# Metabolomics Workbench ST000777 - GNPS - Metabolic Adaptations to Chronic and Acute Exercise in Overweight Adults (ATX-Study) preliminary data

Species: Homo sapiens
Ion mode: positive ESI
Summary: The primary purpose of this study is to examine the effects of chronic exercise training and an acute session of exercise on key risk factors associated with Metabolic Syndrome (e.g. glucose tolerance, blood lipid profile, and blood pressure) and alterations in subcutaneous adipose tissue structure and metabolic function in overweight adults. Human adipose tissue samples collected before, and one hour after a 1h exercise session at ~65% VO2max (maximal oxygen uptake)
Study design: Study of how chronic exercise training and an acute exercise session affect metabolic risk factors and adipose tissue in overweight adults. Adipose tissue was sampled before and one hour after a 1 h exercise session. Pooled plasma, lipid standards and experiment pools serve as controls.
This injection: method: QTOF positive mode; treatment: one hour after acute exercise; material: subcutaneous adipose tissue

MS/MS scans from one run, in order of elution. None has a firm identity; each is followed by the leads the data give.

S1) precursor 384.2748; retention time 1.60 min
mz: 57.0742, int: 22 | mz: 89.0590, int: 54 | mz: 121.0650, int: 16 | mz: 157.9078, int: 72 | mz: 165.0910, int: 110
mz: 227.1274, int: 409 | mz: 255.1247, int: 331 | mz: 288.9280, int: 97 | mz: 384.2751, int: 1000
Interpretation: Ranked ion formulas (unconfirmed): C21H38NO5+, score 0.69. Assuming C21H38NO5+: assigned ions: 255.1247 C13H19O5+, 227.1274 C12H19O4+, 165.0910 C10H13O2+.

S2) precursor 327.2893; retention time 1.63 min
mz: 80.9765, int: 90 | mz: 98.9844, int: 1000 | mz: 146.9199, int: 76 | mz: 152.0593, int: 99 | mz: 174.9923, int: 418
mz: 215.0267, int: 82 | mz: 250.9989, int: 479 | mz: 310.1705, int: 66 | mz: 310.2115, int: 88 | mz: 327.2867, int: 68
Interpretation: Ion formula probably C20H39O3+. The call may need more than this one scan. Some main peaks are unassigned, so the spectrum may be mixed.

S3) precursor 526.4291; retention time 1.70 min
mz: 88.1124, int: 57 | mz: 133.0850, int: 196 | mz: 183.2110, int: 37 <C13H27+> | mz: 327.2029, int: 192 <C14H31O8+> | mz: 341.3120, int: 84
mz: 466.1488, int: 78 | mz: 509.4040, int: 89 <C27H57O8+> | mz: 509.4164, int: 178 | mz: 526.4351, int: 1000 <C27H60NO8+ precursor>
Interpretation: Ion formula probably C27H60NO8+. This scan alone may not settle the call.

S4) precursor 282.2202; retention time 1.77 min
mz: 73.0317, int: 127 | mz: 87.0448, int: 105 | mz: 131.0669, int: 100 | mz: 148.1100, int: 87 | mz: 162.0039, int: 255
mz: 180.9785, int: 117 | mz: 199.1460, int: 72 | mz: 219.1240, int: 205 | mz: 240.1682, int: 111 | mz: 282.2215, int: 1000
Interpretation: By mass alone: 87.0448 C4H7O2+.

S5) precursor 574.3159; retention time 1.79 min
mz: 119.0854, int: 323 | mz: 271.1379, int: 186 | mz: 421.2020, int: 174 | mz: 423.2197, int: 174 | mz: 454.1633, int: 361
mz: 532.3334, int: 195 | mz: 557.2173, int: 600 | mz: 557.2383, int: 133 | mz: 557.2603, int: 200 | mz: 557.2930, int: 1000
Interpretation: Losses from the precursor: NH3 to 557.2930. By mass alone: 119.0854 C9H11+.

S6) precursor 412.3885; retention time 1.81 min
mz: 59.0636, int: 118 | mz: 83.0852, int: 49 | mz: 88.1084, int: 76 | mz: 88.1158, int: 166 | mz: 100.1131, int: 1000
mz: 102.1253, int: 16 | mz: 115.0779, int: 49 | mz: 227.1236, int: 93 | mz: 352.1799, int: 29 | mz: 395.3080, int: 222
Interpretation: By mass alone: 100.1131 C6H14N+. Ranked ion formulas (unconfirmed): C24H50N3O2+, score 0.10.

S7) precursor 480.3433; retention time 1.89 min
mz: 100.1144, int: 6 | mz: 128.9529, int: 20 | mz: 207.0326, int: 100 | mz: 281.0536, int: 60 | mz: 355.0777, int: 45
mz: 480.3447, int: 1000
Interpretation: Ion formula probably C24H51NO6P+. Another ion of the same compound would help confirm this.

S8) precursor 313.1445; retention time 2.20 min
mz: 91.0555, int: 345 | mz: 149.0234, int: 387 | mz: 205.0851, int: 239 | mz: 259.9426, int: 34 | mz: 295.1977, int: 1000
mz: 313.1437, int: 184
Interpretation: Benzyl butyl phthalate, CCCCOC(=O)c1ccccc1C(=O)OCc1ccccc1 or a close isomer (C19H20O4, [M+H]+).

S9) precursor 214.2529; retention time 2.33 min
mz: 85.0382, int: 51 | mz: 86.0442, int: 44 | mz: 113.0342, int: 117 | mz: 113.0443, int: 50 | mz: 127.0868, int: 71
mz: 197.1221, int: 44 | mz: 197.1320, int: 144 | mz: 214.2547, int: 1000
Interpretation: Ion formula probably C14H32N+. The call may need more than this one scan.

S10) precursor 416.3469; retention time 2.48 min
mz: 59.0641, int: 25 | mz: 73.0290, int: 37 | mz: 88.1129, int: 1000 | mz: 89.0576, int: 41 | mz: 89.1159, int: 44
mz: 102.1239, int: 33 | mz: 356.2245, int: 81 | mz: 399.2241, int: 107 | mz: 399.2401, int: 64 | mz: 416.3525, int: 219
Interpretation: By mass alone: 88.1129 C5H14N+. Ranked ion formulas (unconfirmed): C22H46N3O4+, score 0.17.

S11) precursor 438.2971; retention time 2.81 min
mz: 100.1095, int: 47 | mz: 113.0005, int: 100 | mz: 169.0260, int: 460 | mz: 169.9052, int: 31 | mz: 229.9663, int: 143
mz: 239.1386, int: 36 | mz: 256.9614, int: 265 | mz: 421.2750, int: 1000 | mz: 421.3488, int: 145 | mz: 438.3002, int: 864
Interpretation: Ranked ion formulas (unconfirmed): C21H45NO6P+, score 0.30.

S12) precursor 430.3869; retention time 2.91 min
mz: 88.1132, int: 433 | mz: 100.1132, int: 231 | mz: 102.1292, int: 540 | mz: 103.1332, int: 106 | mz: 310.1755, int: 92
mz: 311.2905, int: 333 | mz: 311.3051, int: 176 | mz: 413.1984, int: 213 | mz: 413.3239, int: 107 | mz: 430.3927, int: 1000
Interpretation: Ion formula probably C25H52NO4+. This scan alone may not settle the call.

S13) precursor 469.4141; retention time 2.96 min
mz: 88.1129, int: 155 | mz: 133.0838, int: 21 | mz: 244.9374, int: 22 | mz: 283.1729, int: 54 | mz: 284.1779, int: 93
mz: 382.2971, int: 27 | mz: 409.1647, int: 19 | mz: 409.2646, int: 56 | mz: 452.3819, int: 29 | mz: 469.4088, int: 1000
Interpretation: By mass alone: 88.1129 C5H14N+.

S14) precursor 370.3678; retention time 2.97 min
mz: 84.0818, int: 54 <C5H10N+> | mz: 88.0766, int: 63 <C4H10NO+> | mz: 88.1134, int: 1000 <C5H14N+> | mz: 123.1155, int: 75 | mz: 223.0981, int: 138
mz: 325.1428, int: 55 | mz: 329.2462, int: 85 | mz: 335.2113, int: 157 | mz: 353.3434, int: 123 <C23H45O2+> | mz: 370.3699, int: 204 <C23H48NO2+ precursor>
Interpretation: Ion formula probably C23H48NO2+.

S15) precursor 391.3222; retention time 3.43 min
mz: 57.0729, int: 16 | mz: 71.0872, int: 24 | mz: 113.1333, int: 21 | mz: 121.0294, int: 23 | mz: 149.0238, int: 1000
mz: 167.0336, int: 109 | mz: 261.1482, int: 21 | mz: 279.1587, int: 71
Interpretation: Ion C25H43O3+, likely [M+H]+ of C25H42O3; structure open.

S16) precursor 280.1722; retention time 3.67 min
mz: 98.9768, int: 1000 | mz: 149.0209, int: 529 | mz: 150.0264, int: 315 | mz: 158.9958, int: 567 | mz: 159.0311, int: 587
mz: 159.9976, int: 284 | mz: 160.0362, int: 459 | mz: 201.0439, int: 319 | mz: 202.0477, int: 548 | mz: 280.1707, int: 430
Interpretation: No confident match or formula.

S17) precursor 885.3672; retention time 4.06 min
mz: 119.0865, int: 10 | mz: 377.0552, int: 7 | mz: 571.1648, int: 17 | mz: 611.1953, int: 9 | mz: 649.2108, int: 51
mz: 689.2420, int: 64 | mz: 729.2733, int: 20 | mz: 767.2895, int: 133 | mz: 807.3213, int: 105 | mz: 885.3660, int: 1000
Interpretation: Losses from the precursor: C6H6 to 807.3213. By mass alone: 119.0865 C9H11+.

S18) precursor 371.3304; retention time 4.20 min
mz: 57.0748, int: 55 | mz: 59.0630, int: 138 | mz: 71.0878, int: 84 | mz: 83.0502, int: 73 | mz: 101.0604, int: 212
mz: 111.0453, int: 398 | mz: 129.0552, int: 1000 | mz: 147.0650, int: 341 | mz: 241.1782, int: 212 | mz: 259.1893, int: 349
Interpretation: By mass alone: 111.0453 C6H7O2+, 101.0604 C5H9O2+, 83.0502 C5H7O+.

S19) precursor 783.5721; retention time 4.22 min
mz: 184.0719, int: 63 | mz: 301.1363, int: 23 | mz: 392.3351, int: 23 | mz: 392.8432, int: 23 | mz: 393.1790, int: 23
mz: 393.3000, int: 1000 | mz: 413.2674, int: 442 | mz: 571.4519, int: 55 <C31H64NaO7+> | mz: 594.5331, int: 57 | mz: 783.5721, int: 738 <C46H80NaO8+ precursor>
Interpretation: Ion C46H80NaO8+, likely [M+Na]+ of C46H80O8; structure open.

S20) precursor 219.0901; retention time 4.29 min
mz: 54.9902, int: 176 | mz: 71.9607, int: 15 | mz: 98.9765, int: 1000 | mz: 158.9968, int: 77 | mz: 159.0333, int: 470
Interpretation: Likely metal adduct ion.

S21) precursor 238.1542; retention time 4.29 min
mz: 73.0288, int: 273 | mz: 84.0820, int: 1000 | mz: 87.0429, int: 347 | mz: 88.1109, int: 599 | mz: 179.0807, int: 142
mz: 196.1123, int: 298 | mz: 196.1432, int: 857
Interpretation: Losses from the precursor: C2H2O to 196.1432, C3H9N to 179.0807. By mass alone: 84.0820 C5H10N+, 73.0288 C3H5O2+.

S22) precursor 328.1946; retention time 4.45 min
mz: 73.0293, int: 138 <C3H5O2+> | mz: 89.0598, int: 149 <C4H9O2+> | mz: 98.9868, int: 110 | mz: 133.0846, int: 184 | mz: 174.9953, int: 126
mz: 177.1142, int: 258 <C11H15NO+•> | mz: 223.9485, int: 107 | mz: 283.1775, int: 1000 <C12H27O7+> | mz: 311.1706, int: 791 <C13H27O8+> | mz: 328.1961, int: 883 <C13H30NO8+ precursor>
Interpretation: Ion formula probably C13H30NO8+.

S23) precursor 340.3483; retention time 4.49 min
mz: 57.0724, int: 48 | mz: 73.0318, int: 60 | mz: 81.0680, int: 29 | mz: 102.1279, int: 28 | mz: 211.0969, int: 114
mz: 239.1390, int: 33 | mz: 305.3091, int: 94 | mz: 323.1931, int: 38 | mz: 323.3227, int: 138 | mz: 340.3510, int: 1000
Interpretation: Losses from the precursor: NH3 to 323.3227. By mass alone: 102.1279 C6H16N+.

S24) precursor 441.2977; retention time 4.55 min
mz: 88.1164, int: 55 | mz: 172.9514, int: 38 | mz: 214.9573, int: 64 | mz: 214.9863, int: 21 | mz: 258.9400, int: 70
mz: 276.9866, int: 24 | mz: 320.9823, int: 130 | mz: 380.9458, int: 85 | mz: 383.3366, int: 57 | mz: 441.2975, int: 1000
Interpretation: Ion formula probably C26H42NaO4+. Another ion of the same compound would help confirm this.

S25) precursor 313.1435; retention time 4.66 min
mz: 91.0557, int: 534 | mz: 149.0245, int: 1000 <C8H5O3+> | mz: 184.1022, int: 29 | mz: 205.0899, int: 122 | mz: 240.1568, int: 99
mz: 268.1441, int: 175
Interpretation: Tentatively Benzyl butyl phthalate, CCCCOC(=O)c1ccccc1C(=O)OCc1ccccc1 or a related isomer (C19H20O4, [M+H]+). Likely class: Benzene and substituted derivatives. This scan alone may not settle the call.
Candidates for C19H20O4 [M+H]+, with the chance of each: 0.67 Benzyl butyl phthalate, CCCCOC(=O)c1ccccc1C(=O)OCc1ccccc1; 0.05 1-O-benzyl 2-O-(2-methylpropyl) benzene-1,2-dicarboxylate, CC(C)COC(=O)c1ccccc1C(=O)OCc1ccccc1; 0.03 Neopentyl glycol dibenzoate, CC(C)(COC(=O)c1ccccc1)COC(=O)c1ccccc1; 0.25 not listed

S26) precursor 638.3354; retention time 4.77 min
mz: 223.0479, int: 47 | mz: 335.1753, int: 81 | mz: 453.1255, int: 72 <C21H27O7P2+> | mz: 509.1823, int: 306 <C25H35O7P2+> | mz: 565.2458, int: 90 <C29H43O7P2+>
mz: 621.3090, int: 1000 <C33H51O7P2+> | mz: 638.3367, int: 356 <C33H54NO7P2+ precursor>
Interpretation: Ion formula probably C33H54NO7P2+.
Candidates for C33H50O7P2 [M+NH4]+, with the chance of each: 0.39 CC(C)(C)c1ccc(OP2OCC3(CO2)COP(=O)(Oc2ccc(C(C)(C)C)cc2C(C)(C)C)OC3)c(C(C)(C)C)c1; 0.61 not listed

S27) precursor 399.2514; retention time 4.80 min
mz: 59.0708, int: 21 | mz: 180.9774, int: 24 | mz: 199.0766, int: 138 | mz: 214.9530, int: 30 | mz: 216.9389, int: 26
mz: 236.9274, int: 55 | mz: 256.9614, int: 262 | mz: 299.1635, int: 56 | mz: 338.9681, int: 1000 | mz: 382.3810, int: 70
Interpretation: Ion formula probably C18H40O7P+. Some main peaks are unassigned, so the spectrum may be mixed.

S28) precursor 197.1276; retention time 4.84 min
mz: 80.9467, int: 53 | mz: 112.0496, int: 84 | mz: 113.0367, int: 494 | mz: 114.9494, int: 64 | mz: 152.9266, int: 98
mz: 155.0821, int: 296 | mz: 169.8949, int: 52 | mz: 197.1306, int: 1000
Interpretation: Losses from the precursor: C3H6 to 155.0821.

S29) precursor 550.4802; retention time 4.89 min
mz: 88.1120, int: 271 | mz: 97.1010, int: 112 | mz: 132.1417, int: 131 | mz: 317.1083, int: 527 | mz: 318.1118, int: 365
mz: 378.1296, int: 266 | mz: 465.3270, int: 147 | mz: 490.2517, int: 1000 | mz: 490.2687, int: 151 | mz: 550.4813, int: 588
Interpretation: By mass alone: 97.1010 C7H13+, 88.1120 C5H14N+.

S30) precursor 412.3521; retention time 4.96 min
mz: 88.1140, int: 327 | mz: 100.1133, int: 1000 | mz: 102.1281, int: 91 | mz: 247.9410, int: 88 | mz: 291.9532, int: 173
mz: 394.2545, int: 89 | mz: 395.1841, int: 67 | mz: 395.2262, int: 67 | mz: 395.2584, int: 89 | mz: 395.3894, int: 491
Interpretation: By mass alone: 102.1281 C6H16N+, 100.1133 C6H14N+.

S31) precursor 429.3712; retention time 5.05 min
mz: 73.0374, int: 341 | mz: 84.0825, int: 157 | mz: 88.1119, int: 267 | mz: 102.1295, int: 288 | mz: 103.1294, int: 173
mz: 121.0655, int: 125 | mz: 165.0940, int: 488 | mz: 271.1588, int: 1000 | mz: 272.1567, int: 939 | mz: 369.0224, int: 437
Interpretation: By mass alone: 121.0655 C8H9O+, 88.1119 C5H14N+.

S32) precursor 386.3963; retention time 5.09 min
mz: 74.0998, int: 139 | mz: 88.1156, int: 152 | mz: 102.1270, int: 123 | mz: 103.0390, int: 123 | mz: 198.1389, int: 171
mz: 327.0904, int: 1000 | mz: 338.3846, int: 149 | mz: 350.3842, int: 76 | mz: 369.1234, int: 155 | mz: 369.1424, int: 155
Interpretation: By mass alone: 103.0390 C4H7O3+, 102.1270 C6H16N+.

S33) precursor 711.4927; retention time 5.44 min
mz: 59.0640, int: 68 | mz: 146.9835, int: 56 | mz: 413.2568, int: 27 | mz: 459.2319, int: 29 | mz: 506.4912, int: 30
mz: 528.4762, int: 709 <C35H62NO2+> | mz: 651.1583, int: 34 | mz: 652.4666, int: 1000 <C41H64O6+•> | mz: 709.2097, int: 36
Interpretation: Ion formula probably C42H67N2O7+. Another ion of the same compound would help confirm this.

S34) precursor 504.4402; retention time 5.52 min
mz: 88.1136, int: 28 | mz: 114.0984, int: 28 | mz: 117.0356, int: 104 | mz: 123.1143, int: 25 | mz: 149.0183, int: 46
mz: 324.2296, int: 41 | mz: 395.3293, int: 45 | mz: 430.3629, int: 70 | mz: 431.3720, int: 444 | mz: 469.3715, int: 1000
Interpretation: Ion formula probably C30H59NNaO3+. Another ion of the same compound would help confirm this.
